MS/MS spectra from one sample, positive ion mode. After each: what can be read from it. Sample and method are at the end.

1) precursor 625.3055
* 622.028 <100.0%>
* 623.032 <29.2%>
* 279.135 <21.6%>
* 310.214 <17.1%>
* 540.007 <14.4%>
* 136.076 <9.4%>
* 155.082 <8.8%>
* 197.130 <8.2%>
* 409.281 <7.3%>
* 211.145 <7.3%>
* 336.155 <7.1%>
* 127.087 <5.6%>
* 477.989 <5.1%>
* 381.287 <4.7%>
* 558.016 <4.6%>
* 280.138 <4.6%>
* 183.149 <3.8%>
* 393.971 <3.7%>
Tentative composition C29H45N4O11+. A better scan would help confirm this. Some main peaks are unassigned, so the spectrum may be mixed. Eluted at 214 s.

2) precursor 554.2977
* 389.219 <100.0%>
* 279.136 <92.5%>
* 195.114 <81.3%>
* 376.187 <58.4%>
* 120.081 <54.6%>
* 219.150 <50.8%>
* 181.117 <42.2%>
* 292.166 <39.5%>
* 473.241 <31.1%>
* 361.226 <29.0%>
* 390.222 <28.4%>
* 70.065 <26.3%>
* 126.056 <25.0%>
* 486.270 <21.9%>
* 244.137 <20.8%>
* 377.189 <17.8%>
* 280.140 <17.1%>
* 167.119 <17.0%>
Small ions: 167.119 C9H15N2O+, 126.056 C6H8NO2+, 120.081 C8H10N+, 70.065 C4H8N+. No formula scored well. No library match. Eluted at 218 s.

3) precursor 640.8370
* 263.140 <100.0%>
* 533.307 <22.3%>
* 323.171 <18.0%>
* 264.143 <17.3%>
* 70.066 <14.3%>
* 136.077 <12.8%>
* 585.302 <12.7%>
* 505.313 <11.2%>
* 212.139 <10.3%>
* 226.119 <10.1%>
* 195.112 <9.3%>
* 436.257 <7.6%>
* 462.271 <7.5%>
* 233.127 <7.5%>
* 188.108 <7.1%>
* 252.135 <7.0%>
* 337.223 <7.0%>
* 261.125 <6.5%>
Small ions: 136.077 C8H10NO+, 70.066 C4H8N+. No formula scored well. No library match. Eluted at 242 s.

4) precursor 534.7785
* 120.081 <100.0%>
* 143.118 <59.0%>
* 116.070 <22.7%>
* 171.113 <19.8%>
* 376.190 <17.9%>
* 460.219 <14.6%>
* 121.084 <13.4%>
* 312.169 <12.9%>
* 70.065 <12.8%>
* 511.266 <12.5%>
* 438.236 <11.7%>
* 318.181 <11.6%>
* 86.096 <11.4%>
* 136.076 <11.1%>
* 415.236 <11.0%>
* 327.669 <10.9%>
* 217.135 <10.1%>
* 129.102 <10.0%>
Small ions: 120.081 C8H10N+, 116.070 C5H10NO2+, 86.096 C5H12N+, 70.065 C4H8N+. No formula scored well. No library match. Eluted at 226 s.

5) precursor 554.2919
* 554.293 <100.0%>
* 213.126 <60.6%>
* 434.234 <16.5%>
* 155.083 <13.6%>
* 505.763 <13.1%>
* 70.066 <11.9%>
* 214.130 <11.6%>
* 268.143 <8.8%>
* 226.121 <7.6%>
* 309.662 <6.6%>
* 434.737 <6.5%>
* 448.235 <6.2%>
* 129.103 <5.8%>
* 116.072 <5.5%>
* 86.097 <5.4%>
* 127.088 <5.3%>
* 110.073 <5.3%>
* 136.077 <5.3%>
Small ions: 136.077 C8H10NO+, 116.072 C5H10NO2+, 86.097 C5H12N+, 70.066 C4H8N+. No formula scored well. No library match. Eluted at 179 s.

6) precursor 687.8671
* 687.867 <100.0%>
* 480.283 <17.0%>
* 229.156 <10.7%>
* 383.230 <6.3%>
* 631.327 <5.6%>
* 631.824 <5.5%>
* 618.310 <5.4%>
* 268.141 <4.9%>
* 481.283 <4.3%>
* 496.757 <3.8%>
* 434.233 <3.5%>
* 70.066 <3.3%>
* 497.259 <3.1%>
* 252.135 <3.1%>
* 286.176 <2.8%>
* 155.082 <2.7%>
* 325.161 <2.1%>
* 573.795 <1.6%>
Small ions: 70.066 C4H8N+. No formula scored well. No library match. Eluted at 205 s.

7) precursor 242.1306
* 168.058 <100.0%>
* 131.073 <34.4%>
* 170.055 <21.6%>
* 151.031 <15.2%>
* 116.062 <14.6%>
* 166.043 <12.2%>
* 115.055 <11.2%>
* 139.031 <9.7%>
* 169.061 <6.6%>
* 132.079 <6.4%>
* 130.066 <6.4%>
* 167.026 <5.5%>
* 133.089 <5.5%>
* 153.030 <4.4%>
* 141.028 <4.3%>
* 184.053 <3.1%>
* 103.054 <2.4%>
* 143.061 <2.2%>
Tentatively threo-Dihydrobupropion, CC(NC(C)(C)C)C(O)c1cccc(Cl)c1 (C13H20ClNO, [M+H]+). Class: Benzene and substituted derivatives. (p = 0.60). Eluted at 221 s.
Possible structures for C13H20ClNO [M+H]+ (probability): 0.60 threo-Dihydrobupropion, CC(NC(C)(C)C)C(O)c1cccc(Cl)c1 | 0.40 none of these
Assigned peaks: 115.055 C9H7+ (loss of C4H14ClNO) | 116.062 C9H8+• | 139.031 C8H8Cl+ (loss of C5H13NO) | 168.058 C9H11ClN+ (loss of C4H10O)

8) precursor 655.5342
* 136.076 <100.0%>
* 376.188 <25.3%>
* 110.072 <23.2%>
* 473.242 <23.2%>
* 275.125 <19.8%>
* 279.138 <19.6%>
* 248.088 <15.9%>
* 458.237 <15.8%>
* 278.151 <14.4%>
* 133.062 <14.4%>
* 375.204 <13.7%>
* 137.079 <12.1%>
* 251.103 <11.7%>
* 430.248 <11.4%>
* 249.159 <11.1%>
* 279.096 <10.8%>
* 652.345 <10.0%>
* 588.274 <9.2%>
No formula scored well. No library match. Eluted at 230 s.

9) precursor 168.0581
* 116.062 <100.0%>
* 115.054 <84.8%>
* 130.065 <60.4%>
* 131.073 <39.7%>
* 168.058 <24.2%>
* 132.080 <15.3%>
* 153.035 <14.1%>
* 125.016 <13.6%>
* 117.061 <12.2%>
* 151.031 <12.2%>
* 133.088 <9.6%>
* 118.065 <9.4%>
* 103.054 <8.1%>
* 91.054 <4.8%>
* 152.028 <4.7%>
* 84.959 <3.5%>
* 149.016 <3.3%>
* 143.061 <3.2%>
Ion C9H11ClN+, likely [M+H]+ of C9H10ClN; structure open. Eluted at 219 s.

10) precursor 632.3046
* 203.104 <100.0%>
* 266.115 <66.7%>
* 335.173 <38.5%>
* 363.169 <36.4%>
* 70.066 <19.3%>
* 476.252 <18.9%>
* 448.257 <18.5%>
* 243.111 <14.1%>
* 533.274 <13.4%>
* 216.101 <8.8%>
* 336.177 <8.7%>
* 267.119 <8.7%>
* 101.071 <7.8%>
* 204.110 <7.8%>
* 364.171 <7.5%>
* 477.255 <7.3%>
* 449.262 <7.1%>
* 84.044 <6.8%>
Small ions: 101.071 C4H9N2O+, 84.044 C4H6NO+, 70.066 C4H8N+. No formula scored well. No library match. Eluted at 184 s.

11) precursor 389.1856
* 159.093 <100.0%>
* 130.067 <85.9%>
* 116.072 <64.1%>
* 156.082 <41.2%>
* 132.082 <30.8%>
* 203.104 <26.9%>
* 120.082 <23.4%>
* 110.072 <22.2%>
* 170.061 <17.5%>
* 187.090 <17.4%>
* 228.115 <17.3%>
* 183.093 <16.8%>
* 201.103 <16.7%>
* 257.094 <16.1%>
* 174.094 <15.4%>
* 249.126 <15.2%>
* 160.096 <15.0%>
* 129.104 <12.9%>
[M+H]+ of C19H24N4O5; a weak lead is NC(Cc1c[nH]c2ccccc12)C(=O)NC(CO)C(=O)N1CCCC1C(=O)O or something close to it. Class: Carboxylic acids and derivatives. A better scan would help confirm this. (p = 0.70). Eluted at 176 s.
Possible structures for C19H24N4O5 [M+H]+ (probability): 0.70 NC(Cc1c[nH]c2ccccc12)C(=O)NC(CO)C(=O)N1CCCC1C(=O)O | 0.30 none of these
Assigned peaks: 110.072 C5H8N3+ | 116.072 C5H10NO2+ | 120.082 C8H10N+ | 129.104 C6H13N2O+ | 130.067 C9H8N+ | 132.082 C9H10N+ | 156.082 C11H10N+ | 159.093 C10H11N2+ | 170.061 C11H8NO+ | 183.093 C12H11N2+ | 201.103 C12H13N2O+ (loss of C7H12N2O4) | 203.104 C8H15N2O4+ (loss of C11H10N2O) | 249.126 C13H17N2O3+ (loss of C6H8N2O2) | 257.094 C14H13N2O3+ (loss of C5H12N2O2)

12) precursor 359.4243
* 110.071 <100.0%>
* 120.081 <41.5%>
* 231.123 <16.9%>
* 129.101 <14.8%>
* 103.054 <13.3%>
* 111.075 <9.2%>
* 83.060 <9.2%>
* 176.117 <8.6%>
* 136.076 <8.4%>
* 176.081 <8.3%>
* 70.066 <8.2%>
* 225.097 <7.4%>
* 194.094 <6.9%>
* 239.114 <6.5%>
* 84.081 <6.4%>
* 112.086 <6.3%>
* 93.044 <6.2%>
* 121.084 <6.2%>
Small ions: 120.081 C8H10N+, 93.044 C5H5N2+, 84.081 C5H10N+, 83.060 C4H7N2+, 70.066 C4H8N+. No formula scored well. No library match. Eluted at 172 s.

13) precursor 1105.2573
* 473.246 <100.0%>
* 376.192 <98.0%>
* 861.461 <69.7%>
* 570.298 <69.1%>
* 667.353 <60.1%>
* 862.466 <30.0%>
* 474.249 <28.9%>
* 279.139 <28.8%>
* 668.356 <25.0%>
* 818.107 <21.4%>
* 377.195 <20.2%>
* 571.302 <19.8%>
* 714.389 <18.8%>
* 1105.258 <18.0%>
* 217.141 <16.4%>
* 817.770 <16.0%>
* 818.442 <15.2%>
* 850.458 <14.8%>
No formula scored well. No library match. Eluted at 256 s.

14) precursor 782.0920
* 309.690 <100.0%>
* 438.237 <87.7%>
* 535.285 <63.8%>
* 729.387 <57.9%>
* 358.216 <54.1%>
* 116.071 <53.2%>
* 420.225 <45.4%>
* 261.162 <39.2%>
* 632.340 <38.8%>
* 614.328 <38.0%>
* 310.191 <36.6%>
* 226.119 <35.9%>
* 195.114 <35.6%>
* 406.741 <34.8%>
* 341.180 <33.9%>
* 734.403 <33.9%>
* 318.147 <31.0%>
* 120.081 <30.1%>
Small ions: 120.081 C8H10N+, 116.071 C5H10NO2+. No formula scored well. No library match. Eluted at 237 s.

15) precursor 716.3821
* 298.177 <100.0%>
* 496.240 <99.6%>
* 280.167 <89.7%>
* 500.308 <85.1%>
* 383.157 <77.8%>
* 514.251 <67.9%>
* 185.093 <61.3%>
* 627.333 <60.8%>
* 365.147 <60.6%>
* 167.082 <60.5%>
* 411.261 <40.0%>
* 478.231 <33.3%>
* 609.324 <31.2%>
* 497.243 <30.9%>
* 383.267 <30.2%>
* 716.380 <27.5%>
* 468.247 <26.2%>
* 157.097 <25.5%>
Ion C31H54N7O12+, likely [M+H]+ of C31H53N7O12; structure open. (p = 0.82). Eluted at 198 s.
Assigned peaks: 157.097 C7H13N2O2+ | 167.082 C8H11N2O2+ | 185.093 C8H13N2O3+ | 280.167 C14H22N3O3+ | 609.324 C28H45N6O9+ (loss of C3H9NO3) | 627.333 C28H47N6O10+ (loss of C3H7NO2) | 716.380 C31H54N7O12+ precursor

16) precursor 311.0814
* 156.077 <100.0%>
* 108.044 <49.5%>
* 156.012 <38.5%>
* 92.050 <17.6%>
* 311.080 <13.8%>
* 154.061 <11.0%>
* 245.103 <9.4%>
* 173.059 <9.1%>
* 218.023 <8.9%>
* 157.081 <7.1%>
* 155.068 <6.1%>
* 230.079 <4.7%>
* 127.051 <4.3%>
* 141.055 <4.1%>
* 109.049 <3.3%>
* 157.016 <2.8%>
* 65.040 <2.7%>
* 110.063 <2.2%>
Likely Sulfadimethoxine, COc1cc(NS(=O)(=O)c2ccc(N)cc2)nc(OC)n1 (C12H14N4O4S, [M+H]+). Class: Benzene and substituted derivatives. (p = 0.79). Eluted at 242 s.
Possible structures for C12H14N4O4S [M+H]+ (probability): 0.79 Sulfadimethoxine, COc1cc(NS(=O)(=O)c2ccc(N)cc2)nc(OC)n1 | 0.09 sulphamoprine, COc1cc(OC)nc(NS(=O)(=O)c2ccc(N)cc2)n1 | 0.05 Sulfadoxine, COc1ncnc(NS(=O)(=O)c2ccc(N)cc2)c1OC | 0.07 none of these
Assigned peaks: 92.050 C6H6N+ (*c1ccc(N)cc1) | 108.044 C6H6NO+ | 127.051 C5H7N2O2+ (loss of C7H8N2O2S) | 141.055 C7H9O3+ (loss of C5H6N4OS) | 154.061 C6H8N3O2+ (*Nc1cc(OC)nc(OC)n1) | 156.012 C6H6NO2S+ (*S(=O)(=O)c1ccc(N)cc1) | 156.077 C6H10N3O2+ (*Nc1cc(OC)nc(OC)n1) | 218.023 C6H8N3O4S+ (*S(=O)(=O)Nc1cc(OC)nc(OC)n1) | 245.103 C12H13N4O2+ (loss of H2O2S) | 311.080 C12H15N4O4S+ precursor

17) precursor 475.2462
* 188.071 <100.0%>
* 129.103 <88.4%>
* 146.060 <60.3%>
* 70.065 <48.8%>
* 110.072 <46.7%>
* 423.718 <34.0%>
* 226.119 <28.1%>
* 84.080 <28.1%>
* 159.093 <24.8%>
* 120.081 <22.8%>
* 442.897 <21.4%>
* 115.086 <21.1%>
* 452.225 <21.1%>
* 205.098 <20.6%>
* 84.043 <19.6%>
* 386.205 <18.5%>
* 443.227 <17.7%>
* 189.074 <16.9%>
Small ions: 120.081 C8H10N+, 115.086 C5H11N2O+, 84.080 C5H10N+, 70.065 C4H8N+. No formula scored well. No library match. Eluted at 193 s.

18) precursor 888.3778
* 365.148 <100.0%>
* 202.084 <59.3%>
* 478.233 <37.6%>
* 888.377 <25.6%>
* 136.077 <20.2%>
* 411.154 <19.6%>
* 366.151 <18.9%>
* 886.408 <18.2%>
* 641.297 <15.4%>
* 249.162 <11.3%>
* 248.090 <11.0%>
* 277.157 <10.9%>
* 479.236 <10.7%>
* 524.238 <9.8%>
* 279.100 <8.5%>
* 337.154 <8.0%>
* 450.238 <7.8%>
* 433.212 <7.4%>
Ion C39H54N9O15+, likely [M+H]+ of C39H53N9O15; structure open. (p = 0.83). Eluted at 182 s.
Possible structures for C39H53N9O15 [M+H]+ (probability): 0.15 CC(C)CC(NC(=O)C(Cc1ccc(O)cc1)NC(=O)C(CC(N)=O)NC(=O)C(N)CO)C(=O)NC(Cc1ccc(O)cc1)C(=O)NC(CC(=O)O)C(=O)NC(CC(N)=O)C(=O)O (in silico) | 0.85 none of these
Assigned peaks: 136.077 C8H10NO+ | 249.162 C14H21N2O2+ | 277.157 C15H21N2O3+ | 888.377 C39H54N9O15+ precursor

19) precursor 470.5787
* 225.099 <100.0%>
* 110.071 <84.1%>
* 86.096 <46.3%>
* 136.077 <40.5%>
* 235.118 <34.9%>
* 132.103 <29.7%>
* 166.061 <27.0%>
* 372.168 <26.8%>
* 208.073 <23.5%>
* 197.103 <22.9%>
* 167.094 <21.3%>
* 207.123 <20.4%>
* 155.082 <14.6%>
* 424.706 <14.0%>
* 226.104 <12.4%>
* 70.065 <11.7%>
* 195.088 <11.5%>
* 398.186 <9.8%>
Small ions: 136.077 C8H10NO+, 132.103 C6H14NO2+, 86.096 C5H12N+, 70.065 C4H8N+. No formula scored well. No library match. Eluted at 240 s.

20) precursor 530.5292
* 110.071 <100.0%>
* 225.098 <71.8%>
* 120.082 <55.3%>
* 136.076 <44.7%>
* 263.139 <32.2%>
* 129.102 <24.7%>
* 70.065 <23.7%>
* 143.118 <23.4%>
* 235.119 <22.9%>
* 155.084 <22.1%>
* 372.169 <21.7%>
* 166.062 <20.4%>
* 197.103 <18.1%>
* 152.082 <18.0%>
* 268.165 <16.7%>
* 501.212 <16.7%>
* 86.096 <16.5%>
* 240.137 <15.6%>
Small ions: 120.082 C8H10N+, 86.096 C5H12N+, 70.065 C4H8N+. No formula scored well. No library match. Eluted at 229 s.

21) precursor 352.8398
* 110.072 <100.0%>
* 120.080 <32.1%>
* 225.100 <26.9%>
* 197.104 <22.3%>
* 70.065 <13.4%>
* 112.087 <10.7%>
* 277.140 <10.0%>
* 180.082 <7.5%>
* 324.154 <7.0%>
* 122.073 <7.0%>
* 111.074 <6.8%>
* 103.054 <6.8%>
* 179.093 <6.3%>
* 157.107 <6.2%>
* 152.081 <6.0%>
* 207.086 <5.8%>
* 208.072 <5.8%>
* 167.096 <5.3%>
Small ions: 103.054 C8H7+, 70.065 C4H8N+. No formula scored well. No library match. Eluted at 202 s.

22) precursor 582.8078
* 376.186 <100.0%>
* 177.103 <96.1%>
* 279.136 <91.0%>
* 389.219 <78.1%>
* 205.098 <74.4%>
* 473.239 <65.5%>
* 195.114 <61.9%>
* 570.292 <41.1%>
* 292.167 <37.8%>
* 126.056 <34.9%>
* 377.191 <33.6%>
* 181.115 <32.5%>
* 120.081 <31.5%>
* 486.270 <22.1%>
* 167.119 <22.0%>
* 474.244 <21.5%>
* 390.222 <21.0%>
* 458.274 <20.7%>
Small ions: 167.119 C9H15N2O+, 120.081 C8H10N+. No formula scored well. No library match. Eluted at 227 s.

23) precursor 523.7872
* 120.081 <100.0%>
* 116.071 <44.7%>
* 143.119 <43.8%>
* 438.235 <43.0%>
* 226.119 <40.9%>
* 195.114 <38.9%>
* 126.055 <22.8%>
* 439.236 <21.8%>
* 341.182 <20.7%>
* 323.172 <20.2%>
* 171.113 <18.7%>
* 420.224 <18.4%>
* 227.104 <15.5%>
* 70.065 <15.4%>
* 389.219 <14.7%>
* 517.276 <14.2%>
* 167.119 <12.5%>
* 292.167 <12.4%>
Small ions: 120.081 C8H10N+, 116.071 C5H10NO2+, 70.065 C4H8N+. No formula scored well. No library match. Eluted at 224 s.

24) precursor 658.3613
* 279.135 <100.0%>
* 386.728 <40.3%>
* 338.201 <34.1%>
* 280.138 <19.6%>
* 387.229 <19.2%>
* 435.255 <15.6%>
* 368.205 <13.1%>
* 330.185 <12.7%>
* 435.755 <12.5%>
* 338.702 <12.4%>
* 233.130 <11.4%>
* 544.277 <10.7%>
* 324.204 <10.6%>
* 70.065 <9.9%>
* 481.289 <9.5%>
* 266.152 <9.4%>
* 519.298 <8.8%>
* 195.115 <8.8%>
Tentative composition C32H48N7O8+. (p = 0.67). Eluted at 198 s.
Assigned peaks: 70.065 C4H8N+ | 233.130 C13H17N2O2+ | 266.152 C13H20N3O3+ | 338.201 C21H26N2O2+• | 544.277 C27H38N5O7+ (loss of C5H10N2O)

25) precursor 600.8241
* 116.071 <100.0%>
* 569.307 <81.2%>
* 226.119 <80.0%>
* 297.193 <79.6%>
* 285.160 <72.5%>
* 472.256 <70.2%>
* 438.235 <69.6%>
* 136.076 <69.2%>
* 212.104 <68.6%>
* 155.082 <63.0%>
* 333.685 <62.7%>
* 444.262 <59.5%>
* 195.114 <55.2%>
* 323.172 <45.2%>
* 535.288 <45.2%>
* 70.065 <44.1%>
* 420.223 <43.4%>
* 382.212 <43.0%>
Small ions: 116.071 C5H10NO2+, 70.065 C4H8N+. No formula scored well. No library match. Eluted at 226 s.

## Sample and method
Organism or sample type: Homo sapiens
MS platform: maXis
Study design: Saliva from ten healthy volunteers was collected at nine time points over a day, with some time points taken before and after tooth brushing. The study profiles saliva metabolite variation over time and with brushing.
Method: Vials
Material: saliva
Time: time point 3
Extract: methanol
Data set: SEED - Saliva Metabolomics
Accession: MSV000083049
